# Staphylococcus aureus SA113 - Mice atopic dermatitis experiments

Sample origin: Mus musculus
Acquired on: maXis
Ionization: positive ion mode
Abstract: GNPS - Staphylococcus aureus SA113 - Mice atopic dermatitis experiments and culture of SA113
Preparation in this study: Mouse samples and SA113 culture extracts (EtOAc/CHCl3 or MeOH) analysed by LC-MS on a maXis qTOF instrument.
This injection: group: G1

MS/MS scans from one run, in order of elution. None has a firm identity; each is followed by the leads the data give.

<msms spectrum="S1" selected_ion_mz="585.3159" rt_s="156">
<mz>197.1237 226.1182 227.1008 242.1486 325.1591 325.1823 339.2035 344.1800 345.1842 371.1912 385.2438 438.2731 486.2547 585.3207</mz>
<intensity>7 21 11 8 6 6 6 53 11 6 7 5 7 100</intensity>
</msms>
C26H45N6O9+; most likely C26H44N6O9 as [M+H]+. No structure assigned. A better scan would help confirm this. Confidence 0.91.

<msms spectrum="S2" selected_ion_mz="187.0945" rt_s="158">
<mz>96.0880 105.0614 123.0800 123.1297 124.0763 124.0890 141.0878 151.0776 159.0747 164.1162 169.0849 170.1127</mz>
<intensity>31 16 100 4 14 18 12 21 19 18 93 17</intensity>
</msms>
Losses from the precursor: H2O to 169.0849, CH2O2 + H2O to 123.0800. Assigned ions: 169.0849 C9H13O3+, 123.0800 C8H11O+. C9H15O4+; most likely C9H14O4 as [M+H]+. No structure assigned. Confidence 0.79.

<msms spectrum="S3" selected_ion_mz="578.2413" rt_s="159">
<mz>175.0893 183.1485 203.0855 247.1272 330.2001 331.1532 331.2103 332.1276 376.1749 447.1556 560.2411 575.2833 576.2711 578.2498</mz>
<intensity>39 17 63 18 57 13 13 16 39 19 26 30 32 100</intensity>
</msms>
Best ion formula, uncertain: C23H40N5O10S+. The call may need more than this one scan. Confidence 0.64.

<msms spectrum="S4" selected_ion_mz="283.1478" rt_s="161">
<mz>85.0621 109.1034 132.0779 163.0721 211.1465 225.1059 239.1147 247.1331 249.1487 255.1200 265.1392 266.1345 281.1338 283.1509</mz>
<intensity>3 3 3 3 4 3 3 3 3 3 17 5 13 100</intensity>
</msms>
Losses from the precursor: H2O to 265.1392, C2H4 to 255.1200. Candidate ion formulas, none certain: C10H23N2O7+ (score 0.14, explains 50%). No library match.

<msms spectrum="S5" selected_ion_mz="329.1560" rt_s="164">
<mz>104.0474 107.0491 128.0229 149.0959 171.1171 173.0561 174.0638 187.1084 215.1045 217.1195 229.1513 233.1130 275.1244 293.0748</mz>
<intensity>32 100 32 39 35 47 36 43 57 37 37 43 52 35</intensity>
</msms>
Losses from the precursor: C6H12O6 to 149.0959. No confident formula. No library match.

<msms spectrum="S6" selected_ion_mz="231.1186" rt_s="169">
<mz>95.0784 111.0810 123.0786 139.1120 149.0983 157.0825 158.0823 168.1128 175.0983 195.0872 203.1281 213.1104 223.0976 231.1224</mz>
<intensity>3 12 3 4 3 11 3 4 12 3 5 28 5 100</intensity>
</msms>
Losses from the precursor: H2O to 213.1104. Candidate ion formulas, none certain: C9H20NaO5+ (score 0.08, explains 52%). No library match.

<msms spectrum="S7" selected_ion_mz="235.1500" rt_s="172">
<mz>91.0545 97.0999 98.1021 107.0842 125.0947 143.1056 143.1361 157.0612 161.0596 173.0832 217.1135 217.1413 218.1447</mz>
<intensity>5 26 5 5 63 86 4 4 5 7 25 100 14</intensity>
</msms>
Losses from the precursor: H2O to 217.1413. Best ion formula, uncertain: C11H23O5+. A better scan would help confirm this. Confidence 0.71.

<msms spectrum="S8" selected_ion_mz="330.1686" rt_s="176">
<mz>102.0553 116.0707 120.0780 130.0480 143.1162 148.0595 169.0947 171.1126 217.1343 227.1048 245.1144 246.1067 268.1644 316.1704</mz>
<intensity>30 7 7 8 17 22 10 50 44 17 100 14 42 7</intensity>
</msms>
Low-mass fragments fit 116.0707 C5H10NO2+, 102.0553 C4H8NO2+. No confident formula. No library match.

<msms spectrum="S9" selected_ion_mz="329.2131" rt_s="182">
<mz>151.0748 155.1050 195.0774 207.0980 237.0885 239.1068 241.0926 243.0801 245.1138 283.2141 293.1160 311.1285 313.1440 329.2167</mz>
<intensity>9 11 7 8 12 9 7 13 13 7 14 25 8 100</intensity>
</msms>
No confident formula. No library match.

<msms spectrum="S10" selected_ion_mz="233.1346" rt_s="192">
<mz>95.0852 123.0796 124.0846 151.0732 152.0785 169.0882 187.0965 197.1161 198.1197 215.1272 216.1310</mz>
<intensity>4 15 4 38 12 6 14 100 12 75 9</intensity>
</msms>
Losses from the precursor: H2O to 215.1272, 2 H2O to 197.1161, C2H6O to 187.0965. C11H21O5+; most likely C11H20O5 as [M+H]+. No structure assigned. Confidence 0.80.

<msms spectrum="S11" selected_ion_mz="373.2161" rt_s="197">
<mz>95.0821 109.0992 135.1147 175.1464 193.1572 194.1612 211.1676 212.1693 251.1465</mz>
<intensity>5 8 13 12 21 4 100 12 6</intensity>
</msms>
Losses from the precursor: C6H10O5 to 211.1676, C6H12O6 to 193.1572. No confident formula. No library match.

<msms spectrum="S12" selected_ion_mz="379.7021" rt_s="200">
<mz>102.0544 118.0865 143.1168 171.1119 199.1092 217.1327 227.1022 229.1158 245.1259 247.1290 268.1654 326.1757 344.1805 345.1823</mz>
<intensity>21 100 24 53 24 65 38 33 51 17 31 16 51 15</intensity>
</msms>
Low-mass fragments fit 118.0865 C5H12NO2+, 102.0544 C4H8NO2+. No confident formula. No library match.

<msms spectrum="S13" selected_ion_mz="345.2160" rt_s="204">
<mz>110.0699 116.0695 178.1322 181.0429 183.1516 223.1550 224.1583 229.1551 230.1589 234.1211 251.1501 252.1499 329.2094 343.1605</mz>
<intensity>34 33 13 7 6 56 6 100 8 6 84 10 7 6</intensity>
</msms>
Low-mass fragments fit 116.0695 C5H10NO2+. Candidate ion formulas, none certain: C20H29N2O3+ (score 0.11, explains 61%). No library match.

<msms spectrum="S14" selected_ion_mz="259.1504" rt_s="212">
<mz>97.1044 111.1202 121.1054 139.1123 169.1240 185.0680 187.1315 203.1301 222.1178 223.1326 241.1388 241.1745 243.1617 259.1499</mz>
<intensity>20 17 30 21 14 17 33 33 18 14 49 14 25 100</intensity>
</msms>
Losses from the precursor: 2 H2O to 223.1326. Low-mass fragments fit 169.1240 C10H17O2+. No confident formula. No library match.

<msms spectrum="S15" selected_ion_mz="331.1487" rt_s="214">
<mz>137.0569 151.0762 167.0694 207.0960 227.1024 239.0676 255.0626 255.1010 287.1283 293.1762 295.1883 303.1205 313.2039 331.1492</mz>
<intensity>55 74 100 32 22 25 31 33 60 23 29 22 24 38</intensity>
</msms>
Losses from the precursor: C2H4 to 303.1205. No confident formula. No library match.

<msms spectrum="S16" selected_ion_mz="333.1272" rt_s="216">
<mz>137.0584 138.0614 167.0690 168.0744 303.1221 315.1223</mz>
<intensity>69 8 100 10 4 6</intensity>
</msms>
Best ion formula, uncertain: C18H21O6+. A better scan would help confirm this. Confidence 0.73.

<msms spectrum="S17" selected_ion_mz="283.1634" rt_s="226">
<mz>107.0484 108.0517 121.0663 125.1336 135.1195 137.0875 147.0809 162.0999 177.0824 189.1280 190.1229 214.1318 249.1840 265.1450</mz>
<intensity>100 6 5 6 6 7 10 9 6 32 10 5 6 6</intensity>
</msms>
Low-mass fragments fit 125.1336 C9H17+. Candidate ion formulas, none certain: C14H23N2O4+ (score 0.34, explains 72%). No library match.

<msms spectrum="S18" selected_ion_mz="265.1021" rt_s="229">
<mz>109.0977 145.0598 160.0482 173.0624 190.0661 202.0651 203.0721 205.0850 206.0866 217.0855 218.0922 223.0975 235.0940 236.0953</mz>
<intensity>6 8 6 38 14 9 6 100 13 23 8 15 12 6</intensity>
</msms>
Losses from the precursor: CH2O to 235.0940, C2H4O2 to 205.0850. Composition C14H17O5+; not identified further. A better scan would help confirm this. Confidence 0.98.
Ranked candidates for C14H16O5 [M+H]+: COC(=O)C=CC=Cc1cc(OC)c(O)c(OC)c1, p=12%; other, p=88%

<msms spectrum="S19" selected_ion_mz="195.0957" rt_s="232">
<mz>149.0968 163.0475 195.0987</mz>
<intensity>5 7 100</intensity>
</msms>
Composition C9H16NaO3+; not identified further. This ion alone may not settle the call.

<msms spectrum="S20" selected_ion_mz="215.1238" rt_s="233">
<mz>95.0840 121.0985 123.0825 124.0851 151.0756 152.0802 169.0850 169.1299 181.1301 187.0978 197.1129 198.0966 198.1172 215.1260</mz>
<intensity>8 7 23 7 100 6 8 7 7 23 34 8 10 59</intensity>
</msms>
Best ion formula, uncertain: C11H19O4+. A better scan would help confirm this. Confidence 0.71.

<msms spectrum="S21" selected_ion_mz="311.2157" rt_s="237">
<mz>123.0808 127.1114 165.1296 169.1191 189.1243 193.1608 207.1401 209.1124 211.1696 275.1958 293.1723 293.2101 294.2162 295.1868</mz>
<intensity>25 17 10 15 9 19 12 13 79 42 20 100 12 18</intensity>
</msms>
Losses from the precursor: H2O to 293.2101, 2 H2O to 275.1958. No confident formula. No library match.

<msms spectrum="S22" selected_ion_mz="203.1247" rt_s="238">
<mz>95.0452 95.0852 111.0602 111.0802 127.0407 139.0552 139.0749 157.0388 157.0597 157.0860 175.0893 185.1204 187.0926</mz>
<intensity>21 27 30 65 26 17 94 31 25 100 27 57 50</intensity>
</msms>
Losses from the precursor: C2H6O to 157.0860. C10H19O4+; most likely C10H18O4 as [M+H]+. No structure assigned. A better scan would help confirm this. Confidence 0.85.

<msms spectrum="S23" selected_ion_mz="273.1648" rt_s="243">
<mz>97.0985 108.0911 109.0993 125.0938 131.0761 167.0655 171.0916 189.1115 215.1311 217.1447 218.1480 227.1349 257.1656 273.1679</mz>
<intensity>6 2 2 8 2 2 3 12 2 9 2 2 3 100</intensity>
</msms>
Best ion formula, uncertain: C14H25O5+. This ion alone may not settle the call.

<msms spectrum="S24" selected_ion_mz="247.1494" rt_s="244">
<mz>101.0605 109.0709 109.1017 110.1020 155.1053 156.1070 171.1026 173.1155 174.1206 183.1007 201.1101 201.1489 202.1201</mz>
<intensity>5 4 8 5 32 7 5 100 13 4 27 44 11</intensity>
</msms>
Losses from the precursor: C2H6O to 201.1101. Low-mass fragments fit 109.1017 C8H13+. No confident formula. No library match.

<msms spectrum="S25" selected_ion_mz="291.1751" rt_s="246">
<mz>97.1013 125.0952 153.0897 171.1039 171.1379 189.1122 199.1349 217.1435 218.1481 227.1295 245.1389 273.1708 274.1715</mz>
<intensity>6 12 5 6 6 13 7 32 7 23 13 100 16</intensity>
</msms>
Peaks explained: 273.1708 C14H25O5+, 227.1295 C12H19O4+, 217.1435 C11H21O4+. C14H27O6+; most likely C14H26O6 as [M+H]+. No structure assigned. Confidence 0.85.
Ranked candidates for C14H26O6 [M+H]+: 9-O-(2,3-dihydroxypropyl) 1-O-ethyl nonanedioate, CCOC(=O)CCCCCCCC(=O)OCC(O)CO (in silico), p=15%; other, p=85%

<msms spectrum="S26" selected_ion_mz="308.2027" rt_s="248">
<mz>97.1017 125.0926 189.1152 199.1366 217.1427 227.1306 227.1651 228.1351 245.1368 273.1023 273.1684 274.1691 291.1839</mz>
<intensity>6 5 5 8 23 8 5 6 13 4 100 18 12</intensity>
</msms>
Losses from the precursor: H2O + NH3 to 273.1684, C3H9NO2 to 217.1427. Low-mass fragments fit 97.1017 C7H13+. Candidate ion formulas, none certain: C14H30NO6+ (score 0.13, explains 61%). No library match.

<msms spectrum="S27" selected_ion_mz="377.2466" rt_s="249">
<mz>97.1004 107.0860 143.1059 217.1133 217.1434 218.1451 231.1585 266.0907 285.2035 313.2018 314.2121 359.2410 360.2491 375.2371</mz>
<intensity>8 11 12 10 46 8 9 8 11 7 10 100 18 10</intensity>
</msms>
Losses from the precursor: H2O to 359.2410. Low-mass fragments fit 107.0860 C8H11+, 97.1004 C7H13+. No confident formula. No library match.

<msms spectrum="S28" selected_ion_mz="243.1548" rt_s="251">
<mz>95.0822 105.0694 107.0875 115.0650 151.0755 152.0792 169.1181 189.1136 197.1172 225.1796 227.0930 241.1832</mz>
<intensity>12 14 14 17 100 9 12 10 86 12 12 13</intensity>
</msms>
Peaks explained: 197.1172 C9H18NaO3+, 105.0694 C8H9+. Best ion formula, uncertain: C11H24NaO4+.

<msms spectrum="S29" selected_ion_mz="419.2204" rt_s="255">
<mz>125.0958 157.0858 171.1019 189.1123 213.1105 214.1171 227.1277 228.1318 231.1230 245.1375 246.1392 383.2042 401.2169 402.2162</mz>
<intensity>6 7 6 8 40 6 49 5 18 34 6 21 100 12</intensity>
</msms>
Losses from the precursor: 2 H2O to 383.2042. Assigned ions: 401.2169 C20H33O8+, 227.1277 C12H19O4+, 213.1105 C11H17O4+. Best ion formula, uncertain: C20H35O9+.
